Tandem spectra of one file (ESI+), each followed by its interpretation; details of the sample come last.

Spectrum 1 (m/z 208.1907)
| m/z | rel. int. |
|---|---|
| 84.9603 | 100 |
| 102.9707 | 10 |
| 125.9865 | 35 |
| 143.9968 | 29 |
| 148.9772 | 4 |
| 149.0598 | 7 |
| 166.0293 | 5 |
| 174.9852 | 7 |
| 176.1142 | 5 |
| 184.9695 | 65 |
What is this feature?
Likely inorganic or metal-containing ion. Retention 5.8 min.

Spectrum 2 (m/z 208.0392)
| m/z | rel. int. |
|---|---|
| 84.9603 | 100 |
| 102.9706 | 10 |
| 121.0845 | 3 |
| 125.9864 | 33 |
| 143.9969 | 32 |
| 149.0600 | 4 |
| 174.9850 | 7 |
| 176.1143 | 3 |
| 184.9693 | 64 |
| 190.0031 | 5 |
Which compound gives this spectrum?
Reads as calcium adduct ion (CaC7H10N3O2+). Retention 5.8 min.

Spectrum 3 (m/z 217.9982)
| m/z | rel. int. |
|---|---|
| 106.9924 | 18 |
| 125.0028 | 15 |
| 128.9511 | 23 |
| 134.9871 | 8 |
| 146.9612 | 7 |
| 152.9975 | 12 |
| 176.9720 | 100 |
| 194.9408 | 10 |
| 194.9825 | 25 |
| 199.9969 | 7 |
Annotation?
Likely inorganic or metal-containing ion. Retention 5.8 min.

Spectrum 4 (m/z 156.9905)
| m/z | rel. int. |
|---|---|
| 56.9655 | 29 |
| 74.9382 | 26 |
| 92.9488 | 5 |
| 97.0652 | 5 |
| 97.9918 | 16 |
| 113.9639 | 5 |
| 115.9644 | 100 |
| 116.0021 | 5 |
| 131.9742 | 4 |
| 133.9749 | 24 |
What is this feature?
Likely inorganic or metal-containing ion. Retention 5.9 min.

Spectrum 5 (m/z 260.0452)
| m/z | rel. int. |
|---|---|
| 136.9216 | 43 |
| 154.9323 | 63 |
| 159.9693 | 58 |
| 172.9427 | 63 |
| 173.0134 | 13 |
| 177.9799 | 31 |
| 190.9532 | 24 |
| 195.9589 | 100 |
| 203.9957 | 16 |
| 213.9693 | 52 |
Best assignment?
Likely inorganic or metal-containing ion. Retention 5.9 min.

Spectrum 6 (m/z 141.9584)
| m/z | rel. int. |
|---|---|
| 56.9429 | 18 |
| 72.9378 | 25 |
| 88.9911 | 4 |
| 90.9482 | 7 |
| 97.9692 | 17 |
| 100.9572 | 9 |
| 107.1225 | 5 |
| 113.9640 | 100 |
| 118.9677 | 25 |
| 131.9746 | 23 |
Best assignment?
Likely inorganic or metal-containing ion. Retention 5.9 min.

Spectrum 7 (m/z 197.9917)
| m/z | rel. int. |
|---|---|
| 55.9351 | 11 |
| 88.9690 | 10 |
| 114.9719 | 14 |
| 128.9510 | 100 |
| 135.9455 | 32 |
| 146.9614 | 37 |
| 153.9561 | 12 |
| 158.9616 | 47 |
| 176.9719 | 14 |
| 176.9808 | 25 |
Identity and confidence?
Likely inorganic or metal-containing ion. Retention 5.9 min.

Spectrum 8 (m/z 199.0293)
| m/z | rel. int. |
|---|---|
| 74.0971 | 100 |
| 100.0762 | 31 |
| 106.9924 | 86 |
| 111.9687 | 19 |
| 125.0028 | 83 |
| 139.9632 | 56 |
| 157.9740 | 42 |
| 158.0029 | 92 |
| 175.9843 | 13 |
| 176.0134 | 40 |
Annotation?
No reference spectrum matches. Formula: undetermined. Retention 5.9 min.

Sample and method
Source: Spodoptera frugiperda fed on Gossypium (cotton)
Acquired on: Q Exactive
Preparation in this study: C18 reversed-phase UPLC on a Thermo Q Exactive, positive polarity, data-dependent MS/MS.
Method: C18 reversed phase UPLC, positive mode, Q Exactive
Material: larval faeces
Title: Massive Cotton pos gutcontent faeces
